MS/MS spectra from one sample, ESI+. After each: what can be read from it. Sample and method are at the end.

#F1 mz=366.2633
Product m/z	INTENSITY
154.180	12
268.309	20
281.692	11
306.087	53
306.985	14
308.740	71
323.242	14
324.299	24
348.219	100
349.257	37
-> Best ion formula, uncertain: C21H36NO4+. Some main peaks are unassigned, so the spectrum may be mixed. It comes off at 76.3 min.

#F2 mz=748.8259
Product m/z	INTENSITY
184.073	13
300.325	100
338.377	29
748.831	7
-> Formula candidates: C51H106NO+ (score 0.88, explains 64%). Assuming C51H106NO+: fragment formulas: 338.377 C23H48N+, 300.325 C19H42NO+. It comes off at 76.7 min.

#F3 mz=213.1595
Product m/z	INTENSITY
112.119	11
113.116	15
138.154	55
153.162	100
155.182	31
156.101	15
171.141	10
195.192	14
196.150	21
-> Composition C11H21N2O2+; not identified further. This scan alone may not settle the call. Some main peaks are unassigned, so the spectrum may be mixed. It comes off at 76.8 min.

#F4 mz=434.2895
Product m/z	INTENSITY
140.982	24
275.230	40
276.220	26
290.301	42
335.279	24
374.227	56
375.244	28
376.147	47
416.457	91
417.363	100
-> Best ion formula, uncertain: C25H40NO5+. Some main peaks are unassigned, so the spectrum may be mixed. It comes off at 76.8 min.

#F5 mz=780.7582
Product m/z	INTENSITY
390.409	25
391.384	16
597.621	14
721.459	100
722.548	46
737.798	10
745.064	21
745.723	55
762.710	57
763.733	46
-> Best ion formula, uncertain: C53H98NO2+. It comes off at 77.0 min.

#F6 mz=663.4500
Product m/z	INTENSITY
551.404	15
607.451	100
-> Composition C42H64O4P+; not identified further. This scan alone may not settle the call. Some main peaks are unassigned, so the spectrum may be mixed. It comes off at 77.1 min.

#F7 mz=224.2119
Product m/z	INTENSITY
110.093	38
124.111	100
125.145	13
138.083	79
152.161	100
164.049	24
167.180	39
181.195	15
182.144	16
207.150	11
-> Composition C13H26N3+; not identified further. This scan alone may not settle the call. Some main peaks are unassigned, so the spectrum may be mixed. It comes off at 77.2 min.

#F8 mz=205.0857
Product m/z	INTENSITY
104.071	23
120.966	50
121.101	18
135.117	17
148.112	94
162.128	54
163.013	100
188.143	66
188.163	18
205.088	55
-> No annotation. It comes off at 77.2 min.

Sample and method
Species: Homo sapiens
MS platform: LTQ Orbitrap Velos
Material: primary human airway epithelial cells
Extract: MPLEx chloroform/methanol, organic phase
Time: 0 h
Method: lipidomics, positive mode, LTQ Orbitrap Velos, HSS T3 column
Treatment: icMERS-CoV infection
Title: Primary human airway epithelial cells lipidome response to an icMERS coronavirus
